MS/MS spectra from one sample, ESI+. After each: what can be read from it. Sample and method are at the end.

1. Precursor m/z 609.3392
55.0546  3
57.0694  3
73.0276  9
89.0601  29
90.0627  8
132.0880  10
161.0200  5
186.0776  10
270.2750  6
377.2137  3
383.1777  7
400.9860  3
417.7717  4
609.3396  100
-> [M+Na]+ of C34H50O8; best candidate, uncertain: Cc1cc(CCC(=O)OCCOCCOCCOC(=O)CCc2cc(C)c(O)c(C(C)(C)C)c2)cc(C(C)(C)C)c1O. Likely class: Benzene and substituted derivatives. Another ion of the same compound would help confirm this. Estimated probability 0.69. It comes off at 332 s.
Peak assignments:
m/z 609.3396 precursor
m/z 377.2137 C16H34NaO8+
m/z 161.0200 C7H6NaO3+
m/z 73.0276 C3H5O2+
m/z 57.0694 C4H9+
m/z 55.0546 C4H7+

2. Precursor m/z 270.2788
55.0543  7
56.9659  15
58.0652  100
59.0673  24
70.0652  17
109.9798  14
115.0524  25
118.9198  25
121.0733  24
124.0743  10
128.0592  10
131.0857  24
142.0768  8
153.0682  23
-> Tentative composition C17H36NO+. Much of the strong signal is not assigned to this ion. It comes off at 331 s.

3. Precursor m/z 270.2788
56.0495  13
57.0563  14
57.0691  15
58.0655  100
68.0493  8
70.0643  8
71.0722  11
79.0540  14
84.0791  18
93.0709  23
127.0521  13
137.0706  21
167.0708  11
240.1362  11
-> Tentative composition C17H36NO+. Estimated probability 0.55. It comes off at 329 s.
Peak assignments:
m/z 79.0540 C6H7+
m/z 70.0643 C4H8N+
m/z 68.0493 C4H6N+
m/z 58.0655 C3H8N+
m/z 57.0691 C4H9+
m/z 56.0495 C3H6N+

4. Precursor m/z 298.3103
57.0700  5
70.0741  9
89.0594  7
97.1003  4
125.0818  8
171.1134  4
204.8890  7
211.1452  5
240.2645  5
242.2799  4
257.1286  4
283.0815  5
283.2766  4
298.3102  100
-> Tentative composition C19H40NO+. It comes off at 330 s.

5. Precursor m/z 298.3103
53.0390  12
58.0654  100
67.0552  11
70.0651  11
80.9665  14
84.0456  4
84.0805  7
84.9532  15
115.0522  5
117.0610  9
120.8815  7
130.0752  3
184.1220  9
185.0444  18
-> Ion C19H40NO+, likely [M+H]+ of C19H39NO; structure open. Estimated probability 0.77. It comes off at 330 s.
Peak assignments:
m/z 84.0805 C5H10N+
m/z 70.0651 C4H8N+
m/z 58.0654 C3H8N+
m/z 53.0390 C4H5+
Structure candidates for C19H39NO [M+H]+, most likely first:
Tridemorph, CCCCCCCCCCCCCN1CC(C)OC(C)C1, p=11%
4-decoxy-2,2,6,6-tetramethylpiperidine, CCCCCCCCCCOC1CC(C)(C)NC(C)(C)C1, p=3%
2,2,6,6-tetramethyl-4-(4-methylnonan-4-yloxy)piperidine, CCCCCC(C)(CCC)OC1CC(C)(C)NC(C)(C)C1, p=3%
other, p=83%

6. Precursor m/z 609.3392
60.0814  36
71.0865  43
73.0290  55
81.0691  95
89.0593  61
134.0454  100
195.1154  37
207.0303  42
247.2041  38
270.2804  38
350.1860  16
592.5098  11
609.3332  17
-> Tentative composition C34H50NaO8+. This scan alone may not settle the call. Estimated probability 0.81. It comes off at 332 s.
Peak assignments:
m/z 609.3332 precursor
m/z 81.0691 C6H9+
m/z 73.0290 C3H5O2+

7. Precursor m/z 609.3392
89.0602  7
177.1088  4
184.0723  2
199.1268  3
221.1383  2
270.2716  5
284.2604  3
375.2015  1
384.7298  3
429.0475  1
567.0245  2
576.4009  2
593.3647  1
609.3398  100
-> Tentative composition C34H50NaO8+. This scan alone may not settle the call. It comes off at 332 s.

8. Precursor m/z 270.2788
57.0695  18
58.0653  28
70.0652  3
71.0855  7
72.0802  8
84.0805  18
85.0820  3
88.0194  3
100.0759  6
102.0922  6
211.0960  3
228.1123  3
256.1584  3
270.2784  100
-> Ion C17H36NO+, likely [M]+ of C17H36NO; structure open. Estimated probability 0.86. It comes off at 331 s.
Peak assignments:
m/z 270.2784 precursor
m/z 102.0922 C5H12NO+
m/z 100.0759 C5H10NO+
m/z 84.0805 C5H10N+
m/z 72.0802 C4H10N+
m/z 71.0855 C5H11+
m/z 70.0652 C4H8N+
m/z 58.0653 C3H8N+
m/z 57.0695 C4H9+
Structure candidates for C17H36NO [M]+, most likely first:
dodecyl-[(E)-3-hydroxyprop-1-enyl]-dimethylazanium, CCCCCCCCCCCC[N+](C)(C)C=CCO, p=27%
dodecyl-dimethyl-(oxiran-2-ylmethyl)azanium, CCCCCCCCCCCC[N+](C)(C)CC1CO1, p=10%
dodecyl-dimethyl-(2-oxopropyl)azanium, CCCCCCCCCCCC[N+](C)(C)CC(C)=O, p=4%
other, p=59%

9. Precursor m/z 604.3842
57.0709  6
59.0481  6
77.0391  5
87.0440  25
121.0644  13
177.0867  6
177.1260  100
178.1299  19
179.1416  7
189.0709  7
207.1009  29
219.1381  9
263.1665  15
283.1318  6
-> The ion is C34H54NO8+. This scan alone may not settle the call. It comes off at 331 s.

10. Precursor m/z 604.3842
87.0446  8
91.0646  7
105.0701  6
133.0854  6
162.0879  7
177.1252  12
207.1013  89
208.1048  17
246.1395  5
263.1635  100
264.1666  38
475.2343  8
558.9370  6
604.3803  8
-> Likely Cc1cc(CCC(=O)OCCOCCOCCOC(=O)CCc2cc(C)c(O)c(C(C)(C)C)c2)cc(C(C)(C)C)c1O (C34H50O8, [M+NH4]+). Likely class: Benzene and substituted derivatives. Estimated probability 0.72. It comes off at 329 s.
Peak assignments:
m/z 604.3803 precursor
m/z 475.2343 C26H35O8+
m/z 263.1635 C16H23O3+ (*CCOC(=O)CCc1cc(C)c(O)c(C(C)(C)C)c1)
m/z 207.1013 C12H15O3+
m/z 105.0701 C8H9+
m/z 87.0446 C4H7O2+
Structure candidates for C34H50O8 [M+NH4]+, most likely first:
Cc1cc(CCC(=O)OCCOCCOCCOC(=O)CCc2cc(C)c(O)c(C(C)(C)C)c2)cc(C(C)(C)C)c1O, p=72%
Cc1cc(O)c(C(C)(C)C)cc1CCC(=O)OCCOCCOCCOC(=O)CCc1cc(C(C)(C)C)c(O)cc1C, p=5%
other, p=23%

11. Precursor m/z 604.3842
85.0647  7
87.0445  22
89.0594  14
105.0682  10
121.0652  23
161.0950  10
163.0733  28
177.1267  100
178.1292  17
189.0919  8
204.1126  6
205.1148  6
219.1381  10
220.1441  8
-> [M+NH4]+ of C34H50O8; best candidate, uncertain: Cc1cc(CCC(=O)OCCOCCOCCOC(=O)CCc2cc(C)c(O)c(C(C)(C)C)c2)cc(C(C)(C)C)c1O. Likely class: Benzene and substituted derivatives. Estimated probability 0.70. It comes off at 332 s.
Peak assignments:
m/z 219.1381 C14H19O2+
m/z 189.0919 C12H13O2+
m/z 177.1267 C12H17O+
m/z 121.0652 C8H9O+
m/z 87.0445 C4H7O2+
m/z 85.0647 C5H9O+
Structure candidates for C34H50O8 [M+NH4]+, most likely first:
Cc1cc(CCC(=O)OCCOCCOCCOC(=O)CCc2cc(C)c(O)c(C(C)(C)C)c2)cc(C(C)(C)C)c1O, p=70%
Cc1cc(CCC(=O)OCCOCCOCCOC(=O)CCc2cc(C)c(O)c(C(C)(C)C)c2)cc(CC(C)C)c1O, p=3%
other, p=27%

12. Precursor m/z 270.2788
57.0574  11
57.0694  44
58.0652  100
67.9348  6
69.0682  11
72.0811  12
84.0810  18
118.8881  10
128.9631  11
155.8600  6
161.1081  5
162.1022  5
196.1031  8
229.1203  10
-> Ion C17H36NO+, likely [M+H]+ of C17H35NO; structure open. This scan alone may not settle the call. Estimated probability 0.81. It comes off at 332 s.
Peak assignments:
m/z 84.0810 C5H10N+
m/z 72.0811 C4H10N+
m/z 58.0652 C3H8N+
m/z 57.0694 C4H9+
Structure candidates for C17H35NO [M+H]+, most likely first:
4-tridecylmorpholine, CCCCCCCCCCCCCN1CCOCC1, p=7%
4-(10-methyldodecyl)morpholine, CCC(C)CCCCCCCCCN1CCOCC1, p=5%
other, p=88%

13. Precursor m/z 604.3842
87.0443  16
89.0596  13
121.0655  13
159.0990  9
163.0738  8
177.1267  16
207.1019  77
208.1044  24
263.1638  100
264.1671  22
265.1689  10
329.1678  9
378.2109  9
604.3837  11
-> Likely Cc1cc(CCC(=O)OCCOCCOCCOC(=O)CCc2cc(C)c(O)c(C(C)(C)C)c2)cc(C(C)(C)C)c1O (C34H50O8, [M+NH4]+). Likely class: Benzene and substituted derivatives. Estimated probability 0.71. It comes off at 331 s.
Peak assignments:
m/z 604.3837 precursor
m/z 378.2109 C17H32NO8+
m/z 263.1638 C16H23O3+ (*CCOC(=O)CCc1cc(C)c(O)c(C(C)(C)C)c1)
m/z 207.1019 C12H15O3+
m/z 177.1267 C12H17O+ (*Cc1cc(C)c(O)c(C(C)(C)C)c1)
m/z 121.0655 C8H9O+
m/z 87.0443 C4H7O2+
Structure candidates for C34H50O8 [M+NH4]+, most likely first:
Cc1cc(CCC(=O)OCCOCCOCCOC(=O)CCc2cc(C)c(O)c(C(C)(C)C)c2)cc(C(C)(C)C)c1O, p=71%
Cc1cc(O)c(C(C)(C)C)cc1CCC(=O)OCCOCCOCCOC(=O)CCc1cc(C(C)(C)C)c(O)cc1C, p=5%
other, p=24%

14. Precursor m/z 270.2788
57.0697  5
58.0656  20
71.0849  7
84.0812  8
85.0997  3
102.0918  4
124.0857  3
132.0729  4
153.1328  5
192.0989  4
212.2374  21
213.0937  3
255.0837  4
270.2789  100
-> The ion is C17H36NO+. This scan alone may not settle the call. Estimated probability 0.92. It comes off at 332 s.
Peak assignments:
m/z 270.2789 precursor
m/z 212.2374 C14H30N+ (C3H6O lost)
m/z 102.0918 C5H12NO+
m/z 84.0812 C5H10N+
m/z 71.0849 C5H11+
m/z 58.0656 C3H8N+
m/z 57.0697 C4H9+

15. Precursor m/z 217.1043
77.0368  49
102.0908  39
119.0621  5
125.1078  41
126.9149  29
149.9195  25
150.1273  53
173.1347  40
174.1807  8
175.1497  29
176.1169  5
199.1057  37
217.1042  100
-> Unassigned. It comes off at 329 s.

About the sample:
Acquired on: 6545 Q-TOF LC/MS
Method: Agilent 6545 Q-TOF LC/MS
Run type: blank
Title: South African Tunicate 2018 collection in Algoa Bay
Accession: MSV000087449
